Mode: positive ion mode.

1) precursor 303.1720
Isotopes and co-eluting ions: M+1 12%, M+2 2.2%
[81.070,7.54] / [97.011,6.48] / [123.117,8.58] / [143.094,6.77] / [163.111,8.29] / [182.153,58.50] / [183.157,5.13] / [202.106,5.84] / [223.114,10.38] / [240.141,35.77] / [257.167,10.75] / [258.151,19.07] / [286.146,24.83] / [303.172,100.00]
Tentative composition C14H27N2O3S+. Confidence 0.77. Retention 525 s. Energy setting: 30.
Peak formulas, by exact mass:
- m/z 303.172 C14H27N2O3S+ precursor
- m/z 257.167 C13H25N2OS+ (loss of CH2O2)
- m/z 240.141 C13H22NOS+ (loss of CH5NO2)
- m/z 182.153 C11H20NO+ (loss of C3H7NO2S)
- m/z 163.111 C11H15O+ (loss of C3H12N2O2S)
- m/z 123.117 C9H15+ (loss of C5H12N2O3S)
- m/z 97.011 C5H5S+
- m/z 81.070 C6H9+

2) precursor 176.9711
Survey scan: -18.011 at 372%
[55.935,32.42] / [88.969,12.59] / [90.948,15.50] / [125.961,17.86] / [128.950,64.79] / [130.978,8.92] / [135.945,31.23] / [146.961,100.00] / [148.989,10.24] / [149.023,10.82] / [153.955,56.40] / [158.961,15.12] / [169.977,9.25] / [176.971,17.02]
Likely inorganic or metal-containing ion. Confidence 0.80. Retention 414 s. Energy setting: 30.

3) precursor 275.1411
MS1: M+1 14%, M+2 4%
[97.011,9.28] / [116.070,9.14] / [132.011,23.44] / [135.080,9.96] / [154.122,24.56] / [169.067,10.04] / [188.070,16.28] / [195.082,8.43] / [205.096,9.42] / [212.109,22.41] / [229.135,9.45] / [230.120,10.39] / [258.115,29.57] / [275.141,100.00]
C12H23N2O3S+; most likely C12H22N2O3S as [M+H]+. No structure assigned. Class: Carboxylic acids and derivatives. Confidence 0.78. Retention 493 s. Energy setting: 30.
Ranked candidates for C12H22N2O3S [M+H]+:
- NC(=O)CCCCCCCC1NC(C(=O)O)CS1 (in silico) (0.13)
- something else (0.87)
Peak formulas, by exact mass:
- m/z 275.141 C12H23N2O3S+ precursor
- m/z 258.115 C12H20NO3S+ (loss of NH3)
- m/z 230.120 C11H20NO2S+ (loss of CH3NO)
- m/z 212.109 C11H18NOS+ (loss of CH5NO2)
- m/z 169.067 C9H13OS+ (loss of C3H10N2O2)
- m/z 154.122 C9H16NO+ (loss of C3H7NO2S)
- m/z 135.080 C9H11O+ (loss of C3H12N2O2S)
- m/z 132.011 C4H6NO2S+ (loss of C8H17NO)
- m/z 116.070 C5H10NO2+ (loss of C7H13NOS)
- m/z 97.011 C5H5S+ (loss of C7H18N2O3)

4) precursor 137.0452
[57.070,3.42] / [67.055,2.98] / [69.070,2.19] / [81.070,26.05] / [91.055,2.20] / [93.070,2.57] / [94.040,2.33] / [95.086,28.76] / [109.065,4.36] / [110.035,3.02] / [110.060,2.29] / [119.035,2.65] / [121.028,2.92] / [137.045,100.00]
Composition C5H5N4O+; not identified further. The spectrum may be mixed. Retention 436 s. Energy setting: 30.

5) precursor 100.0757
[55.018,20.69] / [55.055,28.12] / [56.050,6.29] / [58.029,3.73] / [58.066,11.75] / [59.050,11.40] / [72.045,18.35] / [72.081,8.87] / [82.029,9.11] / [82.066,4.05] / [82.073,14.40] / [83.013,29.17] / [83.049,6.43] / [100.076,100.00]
Composition C5H10NO+; not identified further. Confidence 0.90. The spectrum may be mixed. Retention 574 s. Energy setting: 30.
Peak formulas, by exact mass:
- m/z 100.076 C5H10NO+ precursor
- m/z 83.049 C5H7O+ (loss of NH3)
- m/z 82.066 C5H8N+ (loss of H2O)
- m/z 72.081 C4H10N+ (loss of CO)
- m/z 72.045 C3H6NO+ (loss of C2H4)
- m/z 59.050 C3H7O+ (loss of C2H3N)
- m/z 58.066 C3H8N+ (loss of C2H2O)
- m/z 58.029 C2H4NO+ (loss of C3H6)
- m/z 56.050 C3H6N+ (loss of C2H4O)
- m/z 55.055 C4H7+ (loss of CH3NO)
- m/z 55.018 C3H3O+ (loss of C2H7N)

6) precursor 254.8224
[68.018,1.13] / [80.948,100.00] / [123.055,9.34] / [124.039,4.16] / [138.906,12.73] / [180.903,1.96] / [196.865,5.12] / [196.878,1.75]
Likely salt cluster ion: Cl4Na5+. Confidence 0.97. Retention 92 s. Energy setting: 30.

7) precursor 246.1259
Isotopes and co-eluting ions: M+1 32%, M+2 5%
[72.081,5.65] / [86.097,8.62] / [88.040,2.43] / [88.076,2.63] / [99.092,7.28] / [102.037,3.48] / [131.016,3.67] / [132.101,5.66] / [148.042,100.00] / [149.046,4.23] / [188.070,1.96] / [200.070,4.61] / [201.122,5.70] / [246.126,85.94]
Low-mass fragments fit 132.101 C6H14NO2+, 99.092 C5H11N2+, 86.097 C5H12N+, 72.081 C4H10N+. No formula scored well. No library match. Retention 490 s. Energy setting: 30.

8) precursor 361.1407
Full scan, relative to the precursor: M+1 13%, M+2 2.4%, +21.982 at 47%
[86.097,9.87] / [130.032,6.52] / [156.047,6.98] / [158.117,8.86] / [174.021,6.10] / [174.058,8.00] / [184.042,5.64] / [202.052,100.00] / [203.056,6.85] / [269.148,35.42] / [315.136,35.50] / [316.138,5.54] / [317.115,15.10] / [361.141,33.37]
Tentative composition C15H25N2O6S+. Confidence 0.53. Retention 594 s. Energy setting: 30.
Peak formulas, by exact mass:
- m/z 361.141 C15H25N2O6S+ precursor
- m/z 317.115 C13H21N2O5S+ (loss of C2H4O)
- m/z 269.148 C13H21N2O4+ (loss of C2H4O2S)
- m/z 202.052 C8H12NO3S+ (loss of C7H13NO3)
- m/z 184.042 C8H10NO2S+ (loss of C7H15NO4)
- m/z 174.058 C7H12NO2S+ (loss of C8H13NO4)
- m/z 174.021 C6H8NO3S+ (loss of C9H17NO3)
- m/z 158.117 C8H16NO2+
- m/z 156.047 C7H10NOS+
- m/z 130.032 C5H8NOS+
- m/z 86.097 C5H12N+

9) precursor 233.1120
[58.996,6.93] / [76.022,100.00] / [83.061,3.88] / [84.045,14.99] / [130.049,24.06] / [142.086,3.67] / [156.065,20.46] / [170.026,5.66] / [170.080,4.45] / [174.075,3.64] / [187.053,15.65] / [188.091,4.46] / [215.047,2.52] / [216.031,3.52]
Composition C9H17N2O5+; not identified further. A better scan would help confirm this. Much of the strong signal is not assigned to this ion. The spectrum may be mixed. Retention 153 s. Energy setting: 30.

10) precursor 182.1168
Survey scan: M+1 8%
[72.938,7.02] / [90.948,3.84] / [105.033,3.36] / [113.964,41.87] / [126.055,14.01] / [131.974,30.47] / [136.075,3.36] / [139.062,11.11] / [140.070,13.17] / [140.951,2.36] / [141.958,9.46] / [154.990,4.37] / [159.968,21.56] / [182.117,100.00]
Composition C10H16NO2+; not identified further. May be an in-source fragment. Retention 541 s. Energy setting: 30.

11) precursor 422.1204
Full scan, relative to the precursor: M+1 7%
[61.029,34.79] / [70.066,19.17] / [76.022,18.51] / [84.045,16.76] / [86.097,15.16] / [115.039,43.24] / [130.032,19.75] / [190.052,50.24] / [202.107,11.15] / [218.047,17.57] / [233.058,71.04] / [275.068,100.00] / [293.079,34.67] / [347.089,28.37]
Mass differences fit C5H7NO3 to 293.079. Low-mass fragments fit 115.039 C5H7O3+, 86.097 C5H12N+, 84.045 C4H6NO+, 70.066 C4H8N+. Often a marker: 86.097 (leucine or isoleucine immonium), 84.045 (glutamate or glutamine fragment), 70.066 (proline immonium); isomers are possible. No formula scored well. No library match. Retention 491 s. Energy setting: 30.

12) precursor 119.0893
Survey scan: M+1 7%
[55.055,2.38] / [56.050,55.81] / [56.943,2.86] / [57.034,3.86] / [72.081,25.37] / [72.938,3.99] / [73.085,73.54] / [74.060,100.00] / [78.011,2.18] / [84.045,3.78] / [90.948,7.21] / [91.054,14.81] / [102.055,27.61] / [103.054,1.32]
Mass differences fit CH2O2 to 73.085. No formula scored well. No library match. Retention 110 s. Energy setting: 30.

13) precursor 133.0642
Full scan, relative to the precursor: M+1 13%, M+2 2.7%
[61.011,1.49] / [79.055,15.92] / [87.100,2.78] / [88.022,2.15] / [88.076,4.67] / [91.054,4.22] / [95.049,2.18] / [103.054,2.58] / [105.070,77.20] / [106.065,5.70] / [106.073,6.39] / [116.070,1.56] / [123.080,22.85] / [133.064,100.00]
Tentative composition C9H9O+. This spectrum alone may not be enough to confirm it. Confidence 0.83. Retention 685 s. Energy setting: 30.
Peak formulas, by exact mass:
- m/z 133.064 C9H9O+ precursor
- m/z 105.070 C8H9+ (loss of CO)
- m/z 91.054 C7H7+ (loss of C2H2O)
- m/z 79.055 C6H7+ (loss of C3H2O)

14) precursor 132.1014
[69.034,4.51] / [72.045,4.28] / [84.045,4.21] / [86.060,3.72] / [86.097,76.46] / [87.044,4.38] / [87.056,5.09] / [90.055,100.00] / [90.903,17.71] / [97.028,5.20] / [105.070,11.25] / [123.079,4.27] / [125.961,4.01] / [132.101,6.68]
[M+H]+ of C6H13NO2; a weak lead is Leucine, CC(C)CC(N)C(=O)O or something close to it. Class: Carboxylic acids and derivatives. Confidence 0.65. The spectrum may be mixed. Retention 453 s. Energy setting: 30.
Ranked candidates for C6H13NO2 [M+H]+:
- Leucine, CC(C)CC(N)C(=O)O (0.65)
- Isoleucine, CCC(C)C(N)C(=O)O (0.05)
- something else (0.30)
Peak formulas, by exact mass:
- m/z 132.101 C6H14NO2+ precursor
- m/z 90.055 C3H8NO2+ (loss of C3H6)
- m/z 87.044 C4H7O2+ (loss of C2H7N)
- m/z 86.097 C5H12N+ (loss of CH2O2)
- m/z 84.045 C4H6NO+ (loss of C2H8O)
- m/z 72.045 C3H6NO+ (loss of C3H8O)
- m/z 69.034 C4H5O+ (loss of C2H9NO)

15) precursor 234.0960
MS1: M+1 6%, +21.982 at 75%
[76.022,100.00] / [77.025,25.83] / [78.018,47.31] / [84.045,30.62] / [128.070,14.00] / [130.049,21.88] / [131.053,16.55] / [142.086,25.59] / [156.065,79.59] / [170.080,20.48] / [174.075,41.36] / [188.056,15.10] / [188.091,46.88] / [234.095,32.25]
C9H16NO6+; most likely C9H15NO6 as [M+H]+. No structure assigned. Class: Carboxylic acids and derivatives. Confidence 0.96. Retention 148 s. Energy setting: 30.
Ranked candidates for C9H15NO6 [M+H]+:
- COC(=O)C(C)NC(CCC(=O)O)C(=O)O (in silico) (0.19)
- something else (0.81)
Peak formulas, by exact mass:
- m/z 234.095 C9H16NO6+ precursor
- m/z 188.091 C8H14NO4+ (loss of CH2O2)
- m/z 188.056 C7H10NO5+ (loss of C2H6O)
- m/z 174.075 C7H12NO4+ (loss of C2H4O2)
- m/z 170.080 C8H12NO3+ (loss of CH2O2 + H2O)
- m/z 156.065 C7H10NO3+ (loss of C2H6O3)
- m/z 142.086 C7H12NO2+ (loss of C2H4O4)
- m/z 130.049 C5H8NO3+ (loss of C4H8O3)
- m/z 128.070 C6H10NO2+ (loss of C3H6O4)
- m/z 84.045 C4H6NO+ (loss of C5H10O5)
- m/z 78.018 CH4NO3+ (loss of C8H12O3)

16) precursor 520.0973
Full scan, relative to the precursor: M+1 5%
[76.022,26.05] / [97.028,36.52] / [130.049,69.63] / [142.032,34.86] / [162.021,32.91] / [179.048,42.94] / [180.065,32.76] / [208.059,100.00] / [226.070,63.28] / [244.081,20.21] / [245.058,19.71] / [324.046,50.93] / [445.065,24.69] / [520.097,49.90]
Low-mass fragments fit 130.049 C5H8NO3+, 97.028 C5H5O2+. No formula scored well. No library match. Retention 165 s. Energy setting: 30.

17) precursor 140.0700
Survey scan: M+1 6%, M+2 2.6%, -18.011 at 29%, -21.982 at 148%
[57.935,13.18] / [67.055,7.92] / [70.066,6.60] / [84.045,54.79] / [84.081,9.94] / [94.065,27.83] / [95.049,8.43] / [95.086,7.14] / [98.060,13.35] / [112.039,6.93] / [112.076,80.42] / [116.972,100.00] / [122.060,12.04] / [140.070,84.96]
Composition C7H10NO2+; not identified further. Confidence 0.97. Retention 509 s. Energy setting: 30.
Peak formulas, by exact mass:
- m/z 140.070 C7H10NO2+ precursor
- m/z 122.060 C7H8NO+ (loss of H2O)
- m/z 112.076 C6H10NO+ (loss of CO)
- m/z 112.039 C5H6NO2+ (loss of C2H4)
- m/z 98.060 C5H8NO+ (loss of C2H2O)
- m/z 95.049 C6H7O+ (loss of CH3NO)
- m/z 94.065 C6H8N+ (loss of CH2O2)
- m/z 84.081 C5H10N+ (loss of C2O2)
- m/z 84.045 C4H6NO+ (loss of C3H4O)
- m/z 70.066 C4H8N+ (loss of C3H2O2)
- m/z 67.055 C5H7+ (loss of C2H3NO2)

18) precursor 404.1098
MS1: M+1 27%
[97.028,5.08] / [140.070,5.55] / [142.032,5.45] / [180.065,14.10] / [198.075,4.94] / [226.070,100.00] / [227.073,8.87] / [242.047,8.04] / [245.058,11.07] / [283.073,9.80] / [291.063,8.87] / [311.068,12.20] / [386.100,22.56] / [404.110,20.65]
Low-mass fragments fit 140.070 C7H10NO2+, 97.028 C5H5O2+. No formula scored well. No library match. Retention 483 s. Energy setting: 30.

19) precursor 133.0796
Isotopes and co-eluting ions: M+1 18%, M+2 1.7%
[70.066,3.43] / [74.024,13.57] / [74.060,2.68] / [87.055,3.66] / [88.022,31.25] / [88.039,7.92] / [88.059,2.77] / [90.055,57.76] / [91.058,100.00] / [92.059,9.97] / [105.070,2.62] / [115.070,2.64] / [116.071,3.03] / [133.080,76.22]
Composition C4H10N3O2+; not identified further. What was isolated is the M+1 isotope of that ion. Retention 89 s. Energy setting: 30.

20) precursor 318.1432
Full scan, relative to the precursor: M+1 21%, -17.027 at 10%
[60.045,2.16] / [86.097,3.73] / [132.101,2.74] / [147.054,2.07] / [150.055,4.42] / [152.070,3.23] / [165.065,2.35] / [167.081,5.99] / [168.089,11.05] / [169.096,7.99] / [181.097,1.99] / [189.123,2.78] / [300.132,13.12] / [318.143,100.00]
Low-mass fragments fit 167.081 C8H11N2O2+, 152.070 C8H10NO2+, 132.101 C6H14NO2+, 86.097 C5H12N+. Often a marker: 86.097 (leucine or isoleucine immonium); isomers are possible. No formula scored well. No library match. Retention 503 s. Energy setting: 30.

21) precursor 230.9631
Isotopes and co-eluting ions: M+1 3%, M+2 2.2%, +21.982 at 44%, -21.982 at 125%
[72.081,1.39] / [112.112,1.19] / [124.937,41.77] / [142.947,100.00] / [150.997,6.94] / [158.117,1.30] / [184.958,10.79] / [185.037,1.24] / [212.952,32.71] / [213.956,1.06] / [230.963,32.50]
Likely inorganic or metal-containing ion. Confidence 0.65. Retention 93 s. Energy setting: 30.

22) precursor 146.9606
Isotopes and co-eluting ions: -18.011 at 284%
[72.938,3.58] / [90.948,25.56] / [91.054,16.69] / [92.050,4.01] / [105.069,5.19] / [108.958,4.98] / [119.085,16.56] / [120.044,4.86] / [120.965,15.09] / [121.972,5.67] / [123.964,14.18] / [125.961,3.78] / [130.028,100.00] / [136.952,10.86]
No formula scored well. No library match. Retention 48 s. Energy setting: 30.

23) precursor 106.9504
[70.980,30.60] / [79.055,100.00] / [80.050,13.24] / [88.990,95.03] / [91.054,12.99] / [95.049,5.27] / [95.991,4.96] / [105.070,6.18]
No formula scored well. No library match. Retention 72 s. Energy setting: 30.

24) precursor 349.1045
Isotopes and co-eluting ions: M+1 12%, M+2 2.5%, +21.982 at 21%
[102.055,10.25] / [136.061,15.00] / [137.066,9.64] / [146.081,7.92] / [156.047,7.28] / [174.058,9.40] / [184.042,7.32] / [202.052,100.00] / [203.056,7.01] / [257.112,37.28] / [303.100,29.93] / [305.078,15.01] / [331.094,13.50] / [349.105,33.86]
Tentative composition C13H21N2O7S+. Confidence 0.56. Retention 520 s. Energy setting: 30.
Peak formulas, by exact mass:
- m/z 349.105 C13H21N2O7S+ precursor
- m/z 331.094 C13H19N2O6S+ (loss of H2O)
- m/z 303.100 C12H19N2O5S+ (loss of CH2O2)
- m/z 257.112 C11H17N2O5+ (loss of C2H4O2S)
- m/z 202.052 C8H12NO3S+ (loss of C5H9NO4)
- m/z 184.042 C8H10NO2S+ (loss of C5H11NO5)
- m/z 174.058 C7H12NO2S+ (loss of C6H9NO5)
- m/z 156.047 C7H10NOS+ (loss of C6H11NO6)
- m/z 146.081 C6H12NO3+
- m/z 136.061 C4H10NO4+
- m/z 102.055 C4H8NO2+

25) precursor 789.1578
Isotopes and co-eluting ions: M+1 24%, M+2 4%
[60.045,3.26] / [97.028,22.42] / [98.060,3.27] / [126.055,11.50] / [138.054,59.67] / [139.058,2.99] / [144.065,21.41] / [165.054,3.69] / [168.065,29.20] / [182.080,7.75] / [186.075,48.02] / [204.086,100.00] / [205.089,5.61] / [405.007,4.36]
Low-mass fragments fit 144.065 C6H10NO3+, 138.054 C7H8NO2+, 126.055 C6H8NO2+, 97.028 C5H5O2+. No formula scored well. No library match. Retention 208 s. Energy setting: 30.

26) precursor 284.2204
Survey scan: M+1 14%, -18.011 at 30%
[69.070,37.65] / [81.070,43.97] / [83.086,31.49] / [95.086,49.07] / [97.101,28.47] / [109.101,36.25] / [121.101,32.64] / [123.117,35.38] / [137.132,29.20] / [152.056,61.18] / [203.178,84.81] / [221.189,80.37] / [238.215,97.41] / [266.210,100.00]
Composition C16H30NO3+; not identified further. Confidence 0.99. Retention 674 s. Energy setting: 30.
Peak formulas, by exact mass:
- m/z 238.215 C15H28NO+ (loss of CH2O2)
- m/z 221.189 C15H25O+ (loss of CH5NO2)
- m/z 203.178 C15H23+ (loss of CH7NO3)
- m/z 137.132 C10H17+ (loss of C6H13NO3)
- m/z 123.117 C9H15+ (loss of C7H15NO3)
- m/z 121.101 C9H13+ (loss of C7H17NO3)
- m/z 109.101 C8H13+ (loss of C8H17NO3)
- m/z 97.101 C7H13+ (loss of C9H17NO3)
- m/z 95.086 C7H11+ (loss of C9H19NO3)
- m/z 83.086 C6H11+
- m/z 81.070 C6H9+
- m/z 69.070 C5H9+

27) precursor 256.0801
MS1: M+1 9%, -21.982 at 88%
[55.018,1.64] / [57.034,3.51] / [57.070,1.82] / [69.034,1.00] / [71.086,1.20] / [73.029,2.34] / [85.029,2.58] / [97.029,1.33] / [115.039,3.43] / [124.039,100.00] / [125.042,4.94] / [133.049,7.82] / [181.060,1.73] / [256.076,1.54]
Likely ribosylnicotinic acid, O=C([O-])c1ccc[n+](C2OC(CO)C(O)C2O)c1 (C11H14NO6, [M]+). Class: Organooxygen compounds. Confidence 0.83. Retention 154 s. Energy setting: 30.
Ranked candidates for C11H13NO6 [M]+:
- ribosylnicotinic acid, O=C([O-])c1ccc[n+](C2OC(CO)C(O)C2O)c1 (0.83)
- something else (0.17)
Peak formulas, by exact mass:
- m/z 133.049 C5H9O4+ (piece *C1OC(CO)C(O)C1O)
- m/z 124.039 C6H6NO2+ (piece *[n+]1cccc(C(=O)[O-])c1)

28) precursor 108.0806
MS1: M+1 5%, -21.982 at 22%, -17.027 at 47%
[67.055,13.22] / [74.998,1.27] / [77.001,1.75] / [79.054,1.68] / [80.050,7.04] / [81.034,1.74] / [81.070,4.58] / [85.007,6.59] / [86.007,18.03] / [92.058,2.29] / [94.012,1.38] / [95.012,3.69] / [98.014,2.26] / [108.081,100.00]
Tentative composition C7H10N+. This spectrum alone may not be enough to confirm it. Retention 644 s. Energy setting: 30.

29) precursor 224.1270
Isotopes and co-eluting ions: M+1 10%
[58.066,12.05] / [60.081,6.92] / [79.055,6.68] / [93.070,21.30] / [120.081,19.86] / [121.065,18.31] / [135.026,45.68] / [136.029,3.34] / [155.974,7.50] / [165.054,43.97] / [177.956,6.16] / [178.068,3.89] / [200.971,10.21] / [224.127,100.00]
Composition C12H18NO3+; not identified further. Confidence 1.00. Retention 528 s. Energy setting: 30.
Peak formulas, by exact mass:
- m/z 224.127 C12H18NO3+ precursor
- m/z 165.054 C9H9O3+ (loss of C3H9N)
- m/z 121.065 C8H9O+ (loss of C4H9NO2)
- m/z 120.081 C8H10N+ (loss of C4H8O3)
- m/z 93.070 C7H9+ (loss of C5H9NO3)
- m/z 79.055 C6H7+ (loss of C6H11NO3)
- m/z 60.081 C3H10N+ (loss of C9H8O3)
- m/z 58.066 C3H8N+ (loss of C9H10O3)

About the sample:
Organism: Homo sapiens
Run details: genotype: SIRT3 knockdown (shSIRT3); strain: RKO; treatment: nicotinamide 10 mM for 6 h, then pyruvate deprivation; time: 72 h pyruvate deprivation; material: colorectal cancer cells; method: positive mode, HSS T3 reversed phase
Title: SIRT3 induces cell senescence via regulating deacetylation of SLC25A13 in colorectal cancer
